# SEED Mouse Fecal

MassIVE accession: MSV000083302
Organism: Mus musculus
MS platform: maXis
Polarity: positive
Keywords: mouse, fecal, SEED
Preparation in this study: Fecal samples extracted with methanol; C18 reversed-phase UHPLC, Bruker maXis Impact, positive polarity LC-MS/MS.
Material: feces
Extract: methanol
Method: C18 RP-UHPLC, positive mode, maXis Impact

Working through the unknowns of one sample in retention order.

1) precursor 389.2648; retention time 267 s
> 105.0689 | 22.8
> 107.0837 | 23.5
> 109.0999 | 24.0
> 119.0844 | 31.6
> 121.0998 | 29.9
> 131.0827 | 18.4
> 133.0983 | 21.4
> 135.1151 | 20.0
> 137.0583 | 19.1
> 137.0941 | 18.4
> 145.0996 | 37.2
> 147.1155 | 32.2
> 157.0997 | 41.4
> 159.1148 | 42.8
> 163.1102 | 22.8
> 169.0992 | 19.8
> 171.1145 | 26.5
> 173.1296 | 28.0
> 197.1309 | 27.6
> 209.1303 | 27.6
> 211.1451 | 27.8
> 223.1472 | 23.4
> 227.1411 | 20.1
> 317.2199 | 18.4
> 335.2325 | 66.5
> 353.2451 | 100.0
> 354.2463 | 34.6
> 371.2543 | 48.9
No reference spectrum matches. Tentative formulas, best first: C22H38NaO4+ (76% of fragment height). Losses from the precursor: H2O to 371.2543, 3 H2O to 335.2325. By mass alone: 147.1155 C11H15+, 121.0998 C9H13+, 119.0844 C9H11+, 109.0999 C8H13+, 105.0689 C8H9+.

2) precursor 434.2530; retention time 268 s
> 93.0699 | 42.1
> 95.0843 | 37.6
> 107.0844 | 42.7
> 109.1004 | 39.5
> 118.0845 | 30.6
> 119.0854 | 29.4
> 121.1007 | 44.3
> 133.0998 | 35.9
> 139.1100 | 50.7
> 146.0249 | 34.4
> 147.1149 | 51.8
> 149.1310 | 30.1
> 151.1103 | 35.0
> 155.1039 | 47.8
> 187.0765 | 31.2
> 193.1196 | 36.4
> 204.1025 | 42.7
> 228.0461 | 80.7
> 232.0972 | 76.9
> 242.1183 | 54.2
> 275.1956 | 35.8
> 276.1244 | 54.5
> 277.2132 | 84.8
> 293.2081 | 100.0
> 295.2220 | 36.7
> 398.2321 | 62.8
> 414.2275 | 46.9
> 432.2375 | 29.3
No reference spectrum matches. No formula scored well. Losses from the precursor: 2 H2O to 398.2321. By mass alone: 149.1310 C11H17+, 133.0998 C10H13+, 121.1007 C9H13+, 119.0854 C9H11+, 109.1004 C8H13+, 107.0844 C8H11+, 95.0843 C7H11+, 93.0699 C7H9+.

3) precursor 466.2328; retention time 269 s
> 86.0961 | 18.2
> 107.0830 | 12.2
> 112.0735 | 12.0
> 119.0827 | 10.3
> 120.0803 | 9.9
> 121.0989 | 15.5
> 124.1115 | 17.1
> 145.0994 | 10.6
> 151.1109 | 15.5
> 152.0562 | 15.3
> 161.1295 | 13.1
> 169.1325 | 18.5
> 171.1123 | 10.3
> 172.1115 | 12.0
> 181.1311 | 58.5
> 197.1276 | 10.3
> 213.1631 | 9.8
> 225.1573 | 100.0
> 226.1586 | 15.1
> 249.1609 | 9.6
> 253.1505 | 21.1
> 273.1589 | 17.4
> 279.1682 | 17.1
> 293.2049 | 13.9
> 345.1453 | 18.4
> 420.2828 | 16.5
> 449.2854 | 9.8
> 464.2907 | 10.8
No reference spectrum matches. No formula scored well. By mass alone: 172.1115 C12H14N+, 124.1115 C8H14N+, 120.0803 C8H10N+, 86.0961 C5H12N+. Commonly read as 86.0961 (leucine or isoleucine immonium), though other structures fit.
